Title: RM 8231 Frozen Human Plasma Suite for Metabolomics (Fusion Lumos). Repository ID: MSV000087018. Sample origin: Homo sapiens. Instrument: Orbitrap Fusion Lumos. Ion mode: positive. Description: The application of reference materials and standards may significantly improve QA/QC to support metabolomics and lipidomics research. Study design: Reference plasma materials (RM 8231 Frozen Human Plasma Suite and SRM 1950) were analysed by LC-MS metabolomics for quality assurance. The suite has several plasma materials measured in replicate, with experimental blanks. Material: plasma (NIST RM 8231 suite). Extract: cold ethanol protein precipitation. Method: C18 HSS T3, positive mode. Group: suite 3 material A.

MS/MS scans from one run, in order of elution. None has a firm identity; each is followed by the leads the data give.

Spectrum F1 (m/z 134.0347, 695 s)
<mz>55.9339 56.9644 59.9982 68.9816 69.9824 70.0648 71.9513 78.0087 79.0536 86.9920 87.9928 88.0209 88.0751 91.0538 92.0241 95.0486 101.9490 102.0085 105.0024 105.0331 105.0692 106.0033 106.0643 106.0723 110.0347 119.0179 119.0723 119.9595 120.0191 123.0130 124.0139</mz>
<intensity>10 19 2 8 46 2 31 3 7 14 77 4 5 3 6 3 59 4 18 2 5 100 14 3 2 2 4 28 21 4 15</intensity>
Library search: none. No formula scored well. Losses from the precursor: C2H4 to 106.0033, C2H6O to 87.9928. Fragments with one fitting formula: 79.0536 C6H7+.

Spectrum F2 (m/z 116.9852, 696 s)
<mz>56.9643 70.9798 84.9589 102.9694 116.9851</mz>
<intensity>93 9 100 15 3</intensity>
Likely inorganic or metal-containing ion.

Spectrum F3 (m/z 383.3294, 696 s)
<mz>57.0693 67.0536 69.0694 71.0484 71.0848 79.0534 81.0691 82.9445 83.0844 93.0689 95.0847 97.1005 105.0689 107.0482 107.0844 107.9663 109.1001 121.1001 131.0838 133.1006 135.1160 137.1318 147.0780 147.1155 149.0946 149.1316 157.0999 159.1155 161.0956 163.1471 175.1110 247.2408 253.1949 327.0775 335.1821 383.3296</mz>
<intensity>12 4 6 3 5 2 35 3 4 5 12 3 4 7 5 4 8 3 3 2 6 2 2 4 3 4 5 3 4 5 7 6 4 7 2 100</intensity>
[M+H]+ of C27H42O; a weak lead is 3,5-cholestadien-7-one, CC(C)CCCC(C)C1CCC2C3C(=O)C=C4C=CCCC4(C)C3CCC12C or something close to it. Likely class: Steroids and steroid derivatives.
Peaks: 383.3296 C27H43O+ (precursor); 247.2408 C18H31+; 175.1110 C12H15O+; 163.1471 C12H19+; 161.0956 C11H13O+; 159.1155 C12H15+; 157.0999 C12H13+; 149.1316 C11H17+; 149.0946 C10H13O+; 147.1155 C11H15+; 137.1318 C10H17+; 135.1160 C10H15+; 133.1006 C10H13+; 131.0838 C10H11+; 121.1001 C9H13+; 109.1001 C8H13+; 107.0844 C8H11+; 107.0482 C7H7O+; 105.0689 C8H9+; 97.1005 C7H13+; 95.0847 C7H11+; 93.0689 C7H9+; 83.0844 C6H11+; 81.0691 C6H9+; 79.0534 C6H7+; 71.0848 C5H11+; 71.0484 C4H7O+; 69.0694 C5H9+; 67.0536 C5H7+; 57.0693 C4H9+
Chance of each structure for C27H42O [M+H]+: 3,5-cholestadien-7-one, CC(C)CCCC(C)C1CCC2C3C(=O)C=C4C=CCCC4(C)C3CCC12C, p=0.41; CC(C)CCCC(C)C1CCC2C3=CC=C4CC(=O)CCC4(C)C3CCC21C, p=0.20; CC(C)CCCC(C)C1CCC2C3=CC(=O)C4CC=CCC4(C)C3CCC21C, p=0.06; not listed, p=0.33

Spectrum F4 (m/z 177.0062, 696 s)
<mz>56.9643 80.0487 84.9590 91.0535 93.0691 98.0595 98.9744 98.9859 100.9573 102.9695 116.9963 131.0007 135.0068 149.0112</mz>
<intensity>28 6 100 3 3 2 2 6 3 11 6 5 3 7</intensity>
Reads as calcium adduct ion (CaC4H9O5+).

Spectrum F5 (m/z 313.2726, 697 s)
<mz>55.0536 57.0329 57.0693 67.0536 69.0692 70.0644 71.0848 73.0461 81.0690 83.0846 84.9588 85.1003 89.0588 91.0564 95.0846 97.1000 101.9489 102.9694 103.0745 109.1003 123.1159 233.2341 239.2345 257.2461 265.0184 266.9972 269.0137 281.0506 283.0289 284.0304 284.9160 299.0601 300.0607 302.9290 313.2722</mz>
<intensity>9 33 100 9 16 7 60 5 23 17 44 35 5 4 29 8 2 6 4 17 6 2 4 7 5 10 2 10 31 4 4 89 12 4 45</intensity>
A weak lead: MG 16:0, C19H38O4, [M+H-H2O]+.
Peaks: 313.2722 C19H37O3+ (precursor); 257.2461 C16H33O2+ (C3H4O lost); 123.1159 C9H15+; 109.1003 C8H13+; 103.0745 C5H11O2+; 97.1000 C7H13+; 95.0846 C7H11+; 85.1003 C6H13+; 83.0846 C6H11+; 81.0690 C6H9+; 71.0848 C5H11+; 69.0692 C5H9+; 67.0536 C5H7+; 57.0693 C4H9+; 57.0329 C3H5O+; 55.0536 C4H7+

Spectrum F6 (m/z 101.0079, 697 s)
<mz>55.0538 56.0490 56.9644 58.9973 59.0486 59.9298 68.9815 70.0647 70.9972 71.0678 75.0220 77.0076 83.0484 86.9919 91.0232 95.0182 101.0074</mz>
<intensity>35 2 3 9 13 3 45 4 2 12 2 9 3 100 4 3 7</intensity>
Reads as magnesium adduct ion (MgC2H5O3+).

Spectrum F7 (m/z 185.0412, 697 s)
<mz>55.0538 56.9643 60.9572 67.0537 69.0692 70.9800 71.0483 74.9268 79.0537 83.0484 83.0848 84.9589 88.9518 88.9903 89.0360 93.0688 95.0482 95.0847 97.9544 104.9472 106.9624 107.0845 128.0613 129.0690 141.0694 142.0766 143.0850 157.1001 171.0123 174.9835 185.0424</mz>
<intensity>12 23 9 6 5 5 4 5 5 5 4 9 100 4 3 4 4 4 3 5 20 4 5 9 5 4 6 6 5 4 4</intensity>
Tentative composition C6H10NaO5+. The call may need more than this one scan. Much of the strong signal is not assigned to this ion.

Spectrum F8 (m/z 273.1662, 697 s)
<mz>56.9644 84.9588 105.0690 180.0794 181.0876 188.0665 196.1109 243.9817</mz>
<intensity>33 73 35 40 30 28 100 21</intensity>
Composition C12H26NaO5+; not identified further. This ion alone may not settle the call. Much of the strong signal is not assigned to this ion.

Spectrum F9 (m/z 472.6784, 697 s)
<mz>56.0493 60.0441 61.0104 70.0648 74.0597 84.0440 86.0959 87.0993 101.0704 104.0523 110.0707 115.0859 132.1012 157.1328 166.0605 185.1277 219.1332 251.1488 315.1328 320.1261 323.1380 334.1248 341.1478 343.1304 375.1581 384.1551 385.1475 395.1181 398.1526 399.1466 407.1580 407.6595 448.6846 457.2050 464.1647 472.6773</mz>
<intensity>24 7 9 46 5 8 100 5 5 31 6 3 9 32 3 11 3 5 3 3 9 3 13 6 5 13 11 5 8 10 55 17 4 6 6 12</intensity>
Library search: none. No formula scored well. Fragments with one fitting formula: 157.1328 C8H17N2O+, 132.1012 C6H14NO2+, 110.0707 C5H8N3+, 86.0959 C5H12N+, 84.0440 C4H6NO+, 70.0648 C4H8N+, 60.0441 C2H6NO+, 56.0493 C3H6N+.

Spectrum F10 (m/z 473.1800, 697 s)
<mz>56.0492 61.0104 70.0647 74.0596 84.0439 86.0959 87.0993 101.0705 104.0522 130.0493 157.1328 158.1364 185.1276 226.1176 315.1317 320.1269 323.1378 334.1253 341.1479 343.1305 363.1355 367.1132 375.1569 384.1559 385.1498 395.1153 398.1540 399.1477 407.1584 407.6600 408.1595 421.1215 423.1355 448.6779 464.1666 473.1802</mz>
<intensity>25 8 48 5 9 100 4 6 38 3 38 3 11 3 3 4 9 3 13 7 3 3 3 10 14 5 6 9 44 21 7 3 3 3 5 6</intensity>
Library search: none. No formula scored well. Fragments with one fitting formula: 157.1328 C8H17N2O+, 101.0705 C4H9N2O+, 86.0959 C5H12N+, 84.0439 C4H6NO+, 70.0647 C4H8N+, 56.0492 C3H6N+.

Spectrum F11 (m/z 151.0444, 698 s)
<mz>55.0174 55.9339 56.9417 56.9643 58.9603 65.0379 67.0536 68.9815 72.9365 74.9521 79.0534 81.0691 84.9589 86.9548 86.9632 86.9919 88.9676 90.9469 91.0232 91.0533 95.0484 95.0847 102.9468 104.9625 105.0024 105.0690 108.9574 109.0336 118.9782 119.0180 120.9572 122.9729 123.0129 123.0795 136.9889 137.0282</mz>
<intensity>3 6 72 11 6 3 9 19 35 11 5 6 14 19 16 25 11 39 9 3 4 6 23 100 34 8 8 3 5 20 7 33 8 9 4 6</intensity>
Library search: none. No formula scored well. Losses from the precursor: CH4O to 119.0180, C2H6O to 105.0024. Fragments with one fitting formula: 105.0690 C8H9+.

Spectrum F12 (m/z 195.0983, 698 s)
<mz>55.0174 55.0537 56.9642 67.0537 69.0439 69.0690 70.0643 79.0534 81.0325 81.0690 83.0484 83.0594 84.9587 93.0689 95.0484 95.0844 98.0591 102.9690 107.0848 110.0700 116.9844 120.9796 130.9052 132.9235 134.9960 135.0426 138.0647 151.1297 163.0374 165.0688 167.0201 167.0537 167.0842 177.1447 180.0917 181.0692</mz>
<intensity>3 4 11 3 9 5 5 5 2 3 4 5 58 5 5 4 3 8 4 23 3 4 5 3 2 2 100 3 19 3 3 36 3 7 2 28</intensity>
Tentative composition C9H16NaO3+. The call may need more than this one scan.

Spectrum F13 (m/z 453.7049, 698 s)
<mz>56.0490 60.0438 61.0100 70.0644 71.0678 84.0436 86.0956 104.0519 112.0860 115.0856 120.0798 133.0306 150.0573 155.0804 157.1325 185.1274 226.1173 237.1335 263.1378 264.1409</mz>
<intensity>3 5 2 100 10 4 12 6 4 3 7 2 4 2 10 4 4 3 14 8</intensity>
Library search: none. No formula scored well. Fragments with one fitting formula: 157.1325 C8H17N2O+, 120.0798 C8H10N+, 86.0956 C5H12N+, 70.0644 C4H8N+, 60.0438 C2H6NO+.

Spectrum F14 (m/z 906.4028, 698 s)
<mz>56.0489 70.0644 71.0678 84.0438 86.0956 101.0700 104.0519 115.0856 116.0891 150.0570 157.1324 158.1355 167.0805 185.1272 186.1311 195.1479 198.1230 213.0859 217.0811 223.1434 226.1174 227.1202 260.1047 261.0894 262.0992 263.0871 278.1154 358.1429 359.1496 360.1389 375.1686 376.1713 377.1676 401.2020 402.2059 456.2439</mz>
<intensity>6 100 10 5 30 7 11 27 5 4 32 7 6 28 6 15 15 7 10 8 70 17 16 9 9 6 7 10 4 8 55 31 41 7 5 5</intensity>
[M+H]+ of C37H63N9O13S2; a weak lead is CSCCC(NC(=O)C(CCC(N)=O)NC(=O)C1CCCN1C(=O)C(CCSC)NC(=O)C(CC(=O)O)NC(=O)C(NC(=O)C(CC(C)C)NC(=O)C(C)N)C(C)O)C(=O)O or something close to it. Likely class: Polypeptides.
Peaks: 195.1479 C11H19N2O+; 185.1272 C9H17N2O2+; 157.1324 C8H17N2O+; 150.0570 C5H12NO2S+; 115.0856 C5H11N2O+; 104.0519 C4H10NS+; 101.0700 C4H9N2O+; 86.0956 C5H12N+; 84.0438 C4H6NO+; 70.0644 C4H8N+; 56.0489 C3H6N+
Chance of each structure for C37H63N9O13S2 [M+H]+: CSCCC(NC(=O)C(CCC(N)=O)NC(=O)C1CCCN1C(=O)C(CCSC)NC(=O)C(CC(=O)O)NC(=O)C(NC(=O)C(CC(C)C)NC(=O)C(C)N)C(C)O)C(=O)O, p=0.36; not listed, p=0.64

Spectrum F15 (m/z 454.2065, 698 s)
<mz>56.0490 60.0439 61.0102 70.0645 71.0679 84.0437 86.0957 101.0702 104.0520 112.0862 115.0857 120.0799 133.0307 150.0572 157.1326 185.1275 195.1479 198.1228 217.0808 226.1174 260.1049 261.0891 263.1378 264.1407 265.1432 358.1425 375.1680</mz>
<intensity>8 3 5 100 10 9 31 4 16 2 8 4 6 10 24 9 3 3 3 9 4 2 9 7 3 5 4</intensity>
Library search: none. No formula scored well. Fragments with one fitting formula: 157.1326 C8H17N2O+, 115.0857 C5H11N2O+, 86.0957 C5H12N+, 84.0437 C4H6NO+, 70.0645 C4H8N+, 56.0490 C3H6N+.

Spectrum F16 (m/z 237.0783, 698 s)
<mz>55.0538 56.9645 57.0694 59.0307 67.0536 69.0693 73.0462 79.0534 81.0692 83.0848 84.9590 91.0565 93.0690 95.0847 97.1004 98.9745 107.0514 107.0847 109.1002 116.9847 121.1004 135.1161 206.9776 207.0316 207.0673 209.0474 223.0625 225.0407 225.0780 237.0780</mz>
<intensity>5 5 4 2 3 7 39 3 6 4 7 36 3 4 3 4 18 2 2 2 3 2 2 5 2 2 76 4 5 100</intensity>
Likely siloxane background ion.
